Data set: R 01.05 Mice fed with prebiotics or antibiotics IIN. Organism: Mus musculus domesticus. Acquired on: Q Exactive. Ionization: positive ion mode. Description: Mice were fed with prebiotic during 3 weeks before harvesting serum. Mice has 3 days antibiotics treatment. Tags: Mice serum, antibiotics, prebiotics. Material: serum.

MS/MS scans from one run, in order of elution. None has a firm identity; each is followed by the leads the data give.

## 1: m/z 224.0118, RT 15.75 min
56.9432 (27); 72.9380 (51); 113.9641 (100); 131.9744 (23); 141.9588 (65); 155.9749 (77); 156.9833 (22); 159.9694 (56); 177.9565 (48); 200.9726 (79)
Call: Likely inorganic or metal-containing ion. Estimated probability 0.80.

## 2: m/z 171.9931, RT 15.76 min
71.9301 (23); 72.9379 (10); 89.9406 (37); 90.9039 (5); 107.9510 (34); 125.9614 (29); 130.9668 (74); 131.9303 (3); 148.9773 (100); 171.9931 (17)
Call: Likely inorganic or metal-containing ion. Estimated probability 0.80.

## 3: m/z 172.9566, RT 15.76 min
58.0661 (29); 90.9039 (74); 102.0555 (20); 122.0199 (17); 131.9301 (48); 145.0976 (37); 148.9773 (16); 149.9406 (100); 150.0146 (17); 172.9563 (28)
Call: Likely inorganic or metal-containing ion. Estimated probability 0.80.

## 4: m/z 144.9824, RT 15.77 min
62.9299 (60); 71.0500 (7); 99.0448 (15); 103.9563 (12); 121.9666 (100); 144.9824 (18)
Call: Likely inorganic or metal-containing ion. Estimated probability 0.80.

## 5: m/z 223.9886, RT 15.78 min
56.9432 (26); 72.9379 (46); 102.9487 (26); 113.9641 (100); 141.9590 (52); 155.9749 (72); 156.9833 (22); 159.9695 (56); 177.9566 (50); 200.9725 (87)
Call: Likely inorganic or metal-containing ion. Estimated probability 0.80.

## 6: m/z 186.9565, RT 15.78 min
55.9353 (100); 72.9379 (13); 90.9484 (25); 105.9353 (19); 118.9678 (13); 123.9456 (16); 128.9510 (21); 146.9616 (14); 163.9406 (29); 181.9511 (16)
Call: Likely inorganic or metal-containing ion. Estimated probability 0.80.

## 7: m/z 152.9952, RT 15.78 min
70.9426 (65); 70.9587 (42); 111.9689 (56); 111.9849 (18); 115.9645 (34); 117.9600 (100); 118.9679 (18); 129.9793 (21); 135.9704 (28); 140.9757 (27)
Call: Likely inorganic or metal-containing ion. Estimated probability 0.80.

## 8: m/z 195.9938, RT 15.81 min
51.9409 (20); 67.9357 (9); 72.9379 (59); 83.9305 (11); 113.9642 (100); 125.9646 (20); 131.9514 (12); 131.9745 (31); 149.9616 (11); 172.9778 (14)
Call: Likely inorganic or metal-containing ion. Estimated probability 0.80.

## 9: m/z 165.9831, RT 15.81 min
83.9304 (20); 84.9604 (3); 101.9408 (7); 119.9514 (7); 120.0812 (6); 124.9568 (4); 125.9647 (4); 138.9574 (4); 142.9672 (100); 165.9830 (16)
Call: Likely inorganic or metal-containing ion. Estimated probability 0.80.

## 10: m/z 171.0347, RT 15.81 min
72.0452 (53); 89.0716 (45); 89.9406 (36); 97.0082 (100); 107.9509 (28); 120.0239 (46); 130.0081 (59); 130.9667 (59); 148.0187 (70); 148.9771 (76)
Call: No formula scored well. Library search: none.

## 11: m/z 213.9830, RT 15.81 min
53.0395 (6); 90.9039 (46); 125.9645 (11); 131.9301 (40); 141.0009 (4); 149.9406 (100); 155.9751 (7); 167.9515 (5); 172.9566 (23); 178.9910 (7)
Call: Likely inorganic or metal-containing ion. Estimated probability 0.80.

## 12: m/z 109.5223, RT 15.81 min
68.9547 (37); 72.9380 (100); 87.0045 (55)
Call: Likely inorganic or metal-containing ion. Estimated probability 0.80.

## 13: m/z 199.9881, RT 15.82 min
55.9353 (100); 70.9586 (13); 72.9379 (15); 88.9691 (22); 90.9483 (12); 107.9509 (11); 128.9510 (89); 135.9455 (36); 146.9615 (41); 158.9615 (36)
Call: Likely inorganic or metal-containing ion. Estimated probability 0.80.

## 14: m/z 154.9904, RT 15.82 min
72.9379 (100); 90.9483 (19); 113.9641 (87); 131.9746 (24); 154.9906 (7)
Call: Likely inorganic or metal-containing ion. Estimated probability 0.80.

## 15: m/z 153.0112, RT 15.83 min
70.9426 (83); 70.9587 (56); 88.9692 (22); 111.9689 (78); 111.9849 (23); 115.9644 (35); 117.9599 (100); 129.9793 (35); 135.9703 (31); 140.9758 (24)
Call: Likely inorganic or metal-containing ion. Estimated probability 0.80.
